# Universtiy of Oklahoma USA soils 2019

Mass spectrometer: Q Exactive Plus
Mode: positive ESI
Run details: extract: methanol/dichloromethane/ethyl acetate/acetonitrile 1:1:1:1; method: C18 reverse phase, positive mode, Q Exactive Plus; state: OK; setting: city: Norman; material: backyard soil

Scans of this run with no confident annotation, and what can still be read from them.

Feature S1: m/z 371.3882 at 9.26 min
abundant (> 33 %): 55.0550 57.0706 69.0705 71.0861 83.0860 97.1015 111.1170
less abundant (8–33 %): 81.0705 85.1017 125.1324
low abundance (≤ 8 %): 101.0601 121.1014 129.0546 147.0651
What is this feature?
Likely formula C24H50O2 ([M+H]+, ion C24H51O2+).
Ranked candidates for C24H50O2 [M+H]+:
tetracosane-1,14-diol, CCCCCCCCCCC(O)CCCCCCCCCCCCCO 0.08
tetracosane-1,15-diol, CCCCCCCCCC(O)CCCCCCCCCCCCCCO 0.05
1,24-Tetracosanediol, OCCCCCCCCCCCCCCCCCCCCCCCCO 0.04
tetracosane-1,12-diol, CCCCCCCCCCCCC(O)CCCCCCCCCCCO 0.04
something else 0.79
Annotated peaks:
m/z 55.0550 C4H7+
m/z 57.0706 C4H9+
m/z 69.0705 C5H9+
m/z 71.0861 C5H11+
m/z 81.0705 C6H9+
m/z 83.0860 C6H11+
m/z 85.1017 C6H13+
m/z 97.1015 C7H13+
m/z 111.1170 C8H15+
m/z 125.1324 C9H17+

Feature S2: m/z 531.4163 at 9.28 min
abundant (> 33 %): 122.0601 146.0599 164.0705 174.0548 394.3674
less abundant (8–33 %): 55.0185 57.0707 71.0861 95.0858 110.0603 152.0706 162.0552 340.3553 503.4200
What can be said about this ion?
Fragments with one fitting formula: 152.0706 C8H10NO2+, 146.0599 C9H8NO+, 122.0601 C7H8NO+, 110.0603 C6H8NO+, 95.0858 C7H11+, 71.0861 C5H11+.

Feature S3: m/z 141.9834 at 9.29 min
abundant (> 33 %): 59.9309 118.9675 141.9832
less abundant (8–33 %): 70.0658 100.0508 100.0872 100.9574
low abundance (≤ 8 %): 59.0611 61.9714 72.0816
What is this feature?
Unassigned.

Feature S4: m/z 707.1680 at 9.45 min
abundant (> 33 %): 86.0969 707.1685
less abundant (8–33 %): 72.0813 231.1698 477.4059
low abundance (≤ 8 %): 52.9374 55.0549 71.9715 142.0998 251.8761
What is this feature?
Fragments with one fitting formula: 86.0969 C5H12N+, 72.0813 C4H10N+.

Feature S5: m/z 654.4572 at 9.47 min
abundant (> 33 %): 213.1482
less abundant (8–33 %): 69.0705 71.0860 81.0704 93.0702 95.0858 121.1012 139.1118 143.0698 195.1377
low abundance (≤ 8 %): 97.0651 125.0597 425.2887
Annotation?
Fragments with one fitting formula: 139.1118 C9H15O+, 125.0597 C7H9O2+, 121.1012 C9H13+, 97.0651 C6H9O+, 95.0858 C7H11+, 93.0702 C7H9+, 81.0704 C6H9+, 71.0860 C5H11+, 69.0705 C5H9+.

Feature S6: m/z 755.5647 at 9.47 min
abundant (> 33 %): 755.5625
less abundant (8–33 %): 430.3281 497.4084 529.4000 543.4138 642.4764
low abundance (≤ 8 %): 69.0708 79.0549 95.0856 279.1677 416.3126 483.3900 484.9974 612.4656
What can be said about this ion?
Fragments with one fitting formula: 95.0856 C7H11+, 79.0549 C6H7+.

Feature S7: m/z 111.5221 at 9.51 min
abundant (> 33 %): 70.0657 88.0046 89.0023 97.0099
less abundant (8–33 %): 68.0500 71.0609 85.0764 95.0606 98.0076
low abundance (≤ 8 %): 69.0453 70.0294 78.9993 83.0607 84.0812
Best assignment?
Unknown.

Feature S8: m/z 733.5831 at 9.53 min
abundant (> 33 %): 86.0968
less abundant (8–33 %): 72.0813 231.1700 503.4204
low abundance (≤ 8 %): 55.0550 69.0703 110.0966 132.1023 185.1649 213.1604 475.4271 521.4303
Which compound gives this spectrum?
Likely formula C42H76N4O6 ([M+H]+, ion C42H77N4O6+).
Annotated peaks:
m/z 55.0550 C4H7+
m/z 69.0703 C5H9+
m/z 72.0813 C4H10N+
m/z 86.0968 C5H12N+
m/z 110.0966 C7H12N+
m/z 185.1649 C10H21N2O+
m/z 231.1700 C11H23N2O3+
m/z 475.4271 C30H55N2O2+
m/z 503.4204 C31H55N2O3+

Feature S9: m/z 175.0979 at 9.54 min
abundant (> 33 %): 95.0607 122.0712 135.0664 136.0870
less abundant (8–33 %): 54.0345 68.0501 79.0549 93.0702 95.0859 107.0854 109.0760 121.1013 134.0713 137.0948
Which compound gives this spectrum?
The ion is C9H11N4+. This scan alone may not settle the call.
Annotated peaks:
m/z 54.0345 C3H4N+
m/z 68.0501 C4H6N+
m/z 79.0549 C6H7+ loss of C3H4N4
m/z 93.0702 C7H9+ loss of C2H2N4
m/z 95.0607 C5H7N2+ loss of C4H4N2
m/z 109.0760 C6H9N2+ loss of C3H2N2
m/z 122.0712 C6H8N3+ loss of C3H3N
m/z 134.0713 C7H8N3+ loss of C2H3N
m/z 135.0664 C6H7N4+ loss of C3H4
m/z 136.0870 C7H10N3+ loss of C2HN

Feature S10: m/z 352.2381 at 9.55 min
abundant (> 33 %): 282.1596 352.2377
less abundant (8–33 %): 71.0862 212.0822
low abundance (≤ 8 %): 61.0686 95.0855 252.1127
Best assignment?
[M+H]+ of C22H29N3O: CCC(C)(C)c1cc(-n2nc3ccccc3n2)c(O)c(C(C)(C)CC)c1.

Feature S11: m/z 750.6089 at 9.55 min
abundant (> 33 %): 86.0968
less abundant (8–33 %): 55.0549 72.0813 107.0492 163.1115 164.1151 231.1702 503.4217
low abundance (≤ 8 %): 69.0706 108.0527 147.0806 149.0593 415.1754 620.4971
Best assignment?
Fragments with one fitting formula: 107.0492 C7H7O+, 86.0968 C5H12N+, 72.0813 C4H10N+.

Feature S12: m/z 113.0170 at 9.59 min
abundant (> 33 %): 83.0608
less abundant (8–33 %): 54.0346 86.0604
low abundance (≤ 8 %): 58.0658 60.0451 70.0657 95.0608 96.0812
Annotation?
Unassigned.

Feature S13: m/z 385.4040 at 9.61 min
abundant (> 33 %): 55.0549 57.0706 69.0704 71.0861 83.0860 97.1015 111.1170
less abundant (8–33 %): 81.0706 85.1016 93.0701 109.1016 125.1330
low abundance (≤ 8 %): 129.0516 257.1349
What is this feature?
Formula candidates: C25H53O2+ (score 0.84, explains 67%). Top candidate: [M+H]+ of C25H52O2. If C25H53O2+: main product ions: 125.1330 C9H17+, 111.1170 C8H15+, 109.1016 C8H13+, 97.1015 C7H13+, 85.1016 C6H13+, 83.0860 C6H11+, 81.0706 C6H9+, 71.0861 C5H11+, 69.0704 C5H9+, 57.0706 C4H9+, 55.0549 C4H7+.

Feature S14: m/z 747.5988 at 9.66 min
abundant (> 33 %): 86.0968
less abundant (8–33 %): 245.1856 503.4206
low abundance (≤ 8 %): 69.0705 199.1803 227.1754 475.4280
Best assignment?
Fragments with one fitting formula: 86.0968 C5H12N+, 69.0705 C5H9+.

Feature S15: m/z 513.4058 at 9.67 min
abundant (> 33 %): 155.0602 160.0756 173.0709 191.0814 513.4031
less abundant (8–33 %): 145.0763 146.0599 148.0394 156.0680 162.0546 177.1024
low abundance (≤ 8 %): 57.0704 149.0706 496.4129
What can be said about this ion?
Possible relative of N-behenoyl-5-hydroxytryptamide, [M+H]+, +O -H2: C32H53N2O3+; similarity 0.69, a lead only. Formula candidates: C32H53N2O3+ (score 0.57, explains 78%). Top candidate: [M+H]+ of C32H52N2O3. If C32H53N2O3+: peaks explained: 191.0814 C10H11N2O2+, 177.1024 C10H13N2O+, 173.0709 C10H9N2O+, 162.0546 C9H8NO2+, 160.0756 C10H10NO+, 155.0602 C10H7N2+, 149.0706 C8H9N2O+, 148.0394 C8H6NO2+, 146.0599 C9H8NO+, 145.0763 C9H9N2+, 57.0704 C4H9+.

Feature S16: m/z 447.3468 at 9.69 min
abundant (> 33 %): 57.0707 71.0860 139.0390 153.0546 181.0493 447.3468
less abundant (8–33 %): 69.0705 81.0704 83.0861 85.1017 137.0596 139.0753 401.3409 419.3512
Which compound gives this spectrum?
Ion formula probably C28H47O4+. This ion alone may not settle the call.
Annotated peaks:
m/z 57.0707 C4H9+
m/z 69.0705 C5H9+
m/z 71.0860 C5H11+
m/z 81.0704 C6H9+
m/z 83.0861 C6H11+
m/z 85.1017 C6H13+
m/z 137.0596 C8H9O2+
m/z 139.0390 C7H7O3+
m/z 139.0753 C8H11O2+
m/z 153.0546 C8H9O3+
m/z 181.0493 C9H9O4+
m/z 401.3409 C27H45O2+ loss of CH2O2
m/z 447.3468 precursor

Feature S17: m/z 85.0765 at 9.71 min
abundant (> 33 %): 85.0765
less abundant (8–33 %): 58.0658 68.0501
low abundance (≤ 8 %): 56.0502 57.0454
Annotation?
Likely formula C4H8N2 ([M+H]+, ion C4H9N2+).
Ranked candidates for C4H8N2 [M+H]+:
4-aminobutanenitrile, N#CCCCN 0.11
2-methylpropane-1,3-diimine, CC(C=N)C=N 0.04
something else 0.85
Annotated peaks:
m/z 56.0502 C3H6N+ loss of CH3N
m/z 57.0454 C2H5N2+ loss of C2H4
m/z 58.0658 C3H8N+ loss of HCN
m/z 68.0501 C4H6N+ loss of NH3
m/z 85.0765 precursor

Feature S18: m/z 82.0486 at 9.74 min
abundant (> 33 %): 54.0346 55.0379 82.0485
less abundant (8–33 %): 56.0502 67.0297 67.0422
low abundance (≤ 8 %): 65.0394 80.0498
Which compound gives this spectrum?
Neutral losses: HCN to 55.0379.

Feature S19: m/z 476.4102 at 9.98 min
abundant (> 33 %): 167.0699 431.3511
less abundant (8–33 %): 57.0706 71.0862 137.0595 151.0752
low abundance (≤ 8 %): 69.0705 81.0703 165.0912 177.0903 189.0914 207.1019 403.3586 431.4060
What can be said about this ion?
Ion formula probably C30H54NO3+. The call may need more than this one scan.
Annotated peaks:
m/z 57.0706 C4H9+
m/z 69.0705 C5H9+
m/z 71.0862 C5H11+
m/z 81.0703 C6H9+
m/z 137.0595 C8H9O2+
m/z 151.0752 C9H11O2+
m/z 165.0912 C10H13O2+
m/z 167.0699 C9H11O3+
m/z 189.0914 C12H13O2+
m/z 403.3586 C27H47O2+ loss of C3H7NO

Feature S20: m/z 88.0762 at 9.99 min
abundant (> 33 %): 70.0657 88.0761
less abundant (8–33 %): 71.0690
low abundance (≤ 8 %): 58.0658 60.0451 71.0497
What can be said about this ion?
Neutral losses: H2O to 70.0657, C2H4 to 60.0451, CH2O to 58.0658. Fragments with one fitting formula: 71.0497 C4H7O+, 70.0657 C4H8N+.

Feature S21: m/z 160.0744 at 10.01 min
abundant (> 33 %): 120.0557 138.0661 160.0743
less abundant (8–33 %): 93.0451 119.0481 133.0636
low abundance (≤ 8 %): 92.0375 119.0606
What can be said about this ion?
Neutral losses: HCN to 133.0636. Fragments with one fitting formula: 120.0557 C6H6N3+, 119.0606 C7H7N2+, 93.0451 C5H5N2+.

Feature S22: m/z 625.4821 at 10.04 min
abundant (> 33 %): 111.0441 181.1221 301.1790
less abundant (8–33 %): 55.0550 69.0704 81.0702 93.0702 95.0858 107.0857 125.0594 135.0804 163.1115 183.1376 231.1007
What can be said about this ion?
Ion formula probably C38H66NaO5+. This ion alone may not settle the call.
Annotated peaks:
m/z 55.0550 C4H7+
m/z 69.0704 C5H9+
m/z 81.0702 C6H9+
m/z 93.0702 C7H9+
m/z 95.0858 C7H11+
m/z 107.0857 C8H11+
m/z 111.0441 C6H7O2+
m/z 125.0594 C7H9O2+
m/z 135.0804 C9H11O+
m/z 163.1115 C11H15O+
m/z 181.1221 C11H17O2+
m/z 183.1376 C11H19O2+
m/z 301.1790 C17H26NaO3+

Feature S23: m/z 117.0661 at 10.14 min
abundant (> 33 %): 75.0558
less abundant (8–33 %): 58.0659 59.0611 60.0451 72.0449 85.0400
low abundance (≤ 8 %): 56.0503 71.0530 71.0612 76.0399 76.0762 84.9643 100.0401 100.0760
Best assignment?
Likely formula C4H8N2O2 ([M+H]+, ion C4H9N2O2+).
Ranked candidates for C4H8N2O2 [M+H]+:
CC(=O)NNC(C)=O 0.13
N-Acetylglycinamide, CC(=O)NCC(N)=O 0.04
something else 0.83
Annotated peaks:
m/z 56.0503 C3H6N+ loss of CH3NO2
m/z 58.0659 C3H8N+ loss of CHNO2
m/z 59.0611 C2H7N2+ loss of C2H2O2
m/z 60.0451 C2H6NO+ loss of C2H3NO
m/z 71.0612 C3H7N2+ loss of CH2O2
m/z 72.0449 C3H6NO+ loss of CH3NO
m/z 75.0558 C2H7N2O+ loss of C2H2O
m/z 76.0399 C2H6NO2+ loss of C2H3N
m/z 85.0400 C3H5N2O+ loss of CH4O
m/z 100.0401 C4H6NO2+ loss of NH3

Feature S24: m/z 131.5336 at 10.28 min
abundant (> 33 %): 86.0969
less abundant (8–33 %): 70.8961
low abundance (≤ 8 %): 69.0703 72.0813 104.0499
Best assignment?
No confident match or formula.

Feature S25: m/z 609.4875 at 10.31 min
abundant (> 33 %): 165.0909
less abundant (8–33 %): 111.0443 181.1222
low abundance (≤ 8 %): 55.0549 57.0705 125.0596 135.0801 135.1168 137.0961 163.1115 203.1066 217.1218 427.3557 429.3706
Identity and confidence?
Ion formula probably C40H65O4+. This scan alone may not settle the call.
Annotated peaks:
m/z 55.0549 C4H7+
m/z 111.0443 C6H7O2+
m/z 125.0596 C7H9O2+
m/z 135.0801 C9H11O+
m/z 135.1168 C10H15+
m/z 137.0961 C9H13O+
m/z 163.1115 C11H15O+
m/z 165.0909 C10H13O2+
m/z 181.1222 C11H17O2+
m/z 203.1066 C13H15O2+
m/z 217.1218 C14H17O2+

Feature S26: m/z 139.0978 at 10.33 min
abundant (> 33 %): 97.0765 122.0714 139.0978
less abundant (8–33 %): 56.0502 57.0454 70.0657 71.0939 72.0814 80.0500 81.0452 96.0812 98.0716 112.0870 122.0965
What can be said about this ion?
Neutral losses: NH3 to 122.0714, HCN to 112.0870. Fragments with one fitting formula: 122.0965 C8H12N+, 122.0714 C6H8N3+, 112.0870 C5H10N3+, 98.0716 C4H8N3+, 97.0765 C5H9N2+, 96.0812 C6H10N+, 81.0452 C4H5N2+, 80.0500 C5H6N+, 72.0814 C4H10N+, 70.0657 C4H8N+, 57.0454 C2H5N2+.

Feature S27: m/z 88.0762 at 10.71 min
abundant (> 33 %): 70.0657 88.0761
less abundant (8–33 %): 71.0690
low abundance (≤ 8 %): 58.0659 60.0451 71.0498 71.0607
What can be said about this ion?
Neutral losses: H2O to 70.0657, C2H4 to 60.0451, CH2O to 58.0659. Fragments with one fitting formula: 71.0498 C4H7O+, 70.0657 C4H8N+.

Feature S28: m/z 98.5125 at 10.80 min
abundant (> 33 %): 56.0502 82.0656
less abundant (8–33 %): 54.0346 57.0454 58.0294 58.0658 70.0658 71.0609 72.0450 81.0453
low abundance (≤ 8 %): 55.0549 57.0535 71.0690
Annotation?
No confident match or formula.

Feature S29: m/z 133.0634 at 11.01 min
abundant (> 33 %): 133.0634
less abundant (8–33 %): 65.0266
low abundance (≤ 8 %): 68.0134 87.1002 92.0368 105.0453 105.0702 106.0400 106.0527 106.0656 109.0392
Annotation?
Neutral losses: HCN to 106.0527. Fragments with one fitting formula: 106.0400 C5H4N3+, 105.0702 C8H9+, 105.0453 C6H5N2+.
